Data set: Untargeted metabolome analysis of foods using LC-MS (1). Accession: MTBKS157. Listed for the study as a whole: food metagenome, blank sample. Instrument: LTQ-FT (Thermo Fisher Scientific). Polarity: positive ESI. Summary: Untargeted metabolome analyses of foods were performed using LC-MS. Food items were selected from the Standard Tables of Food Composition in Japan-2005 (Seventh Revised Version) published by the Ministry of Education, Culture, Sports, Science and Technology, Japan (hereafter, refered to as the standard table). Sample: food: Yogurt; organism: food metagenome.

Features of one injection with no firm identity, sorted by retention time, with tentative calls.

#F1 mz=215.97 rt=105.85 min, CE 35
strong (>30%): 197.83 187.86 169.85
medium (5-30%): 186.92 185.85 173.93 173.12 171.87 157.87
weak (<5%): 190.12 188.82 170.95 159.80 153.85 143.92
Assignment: Likely inorganic or metal-containing ion. Estimated probability 0.65.

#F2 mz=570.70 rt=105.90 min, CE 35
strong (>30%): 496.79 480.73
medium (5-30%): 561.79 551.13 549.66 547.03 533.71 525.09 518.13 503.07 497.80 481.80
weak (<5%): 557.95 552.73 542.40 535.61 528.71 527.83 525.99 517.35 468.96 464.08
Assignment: Likely inorganic or metal-containing ion. Estimated probability 0.65.

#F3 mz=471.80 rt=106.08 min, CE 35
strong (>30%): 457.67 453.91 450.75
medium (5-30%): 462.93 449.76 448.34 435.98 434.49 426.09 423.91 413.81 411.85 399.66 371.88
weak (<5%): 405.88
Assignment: Likely inorganic or metal-containing ion. Estimated probability 0.65.

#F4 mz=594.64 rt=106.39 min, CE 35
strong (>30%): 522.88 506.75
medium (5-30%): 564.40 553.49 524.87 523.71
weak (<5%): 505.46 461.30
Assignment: Likely inorganic or metal-containing ion. Estimated probability 0.65.

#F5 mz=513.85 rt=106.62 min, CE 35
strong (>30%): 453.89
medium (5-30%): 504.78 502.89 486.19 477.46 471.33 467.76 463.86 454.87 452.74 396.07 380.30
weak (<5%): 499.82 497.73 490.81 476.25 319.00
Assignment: Likely inorganic or metal-containing ion. Estimated probability 0.65.

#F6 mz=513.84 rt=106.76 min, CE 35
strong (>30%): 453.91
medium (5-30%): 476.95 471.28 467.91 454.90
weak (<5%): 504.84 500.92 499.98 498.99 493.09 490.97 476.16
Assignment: Likely inorganic or metal-containing ion. Estimated probability 0.65.

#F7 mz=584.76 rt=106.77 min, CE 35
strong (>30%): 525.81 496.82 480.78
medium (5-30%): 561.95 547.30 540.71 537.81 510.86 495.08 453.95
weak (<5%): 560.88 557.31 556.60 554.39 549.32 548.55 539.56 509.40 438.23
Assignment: Likely inorganic or metal-containing ion. Estimated probability 0.65.

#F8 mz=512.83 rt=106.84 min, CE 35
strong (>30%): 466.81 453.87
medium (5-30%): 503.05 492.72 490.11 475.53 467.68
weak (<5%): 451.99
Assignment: Likely inorganic or metal-containing ion. Estimated probability 0.65.

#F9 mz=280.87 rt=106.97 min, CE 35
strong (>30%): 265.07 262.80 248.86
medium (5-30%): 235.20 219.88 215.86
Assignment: Likely inorganic or metal-containing ion. Estimated probability 0.65.
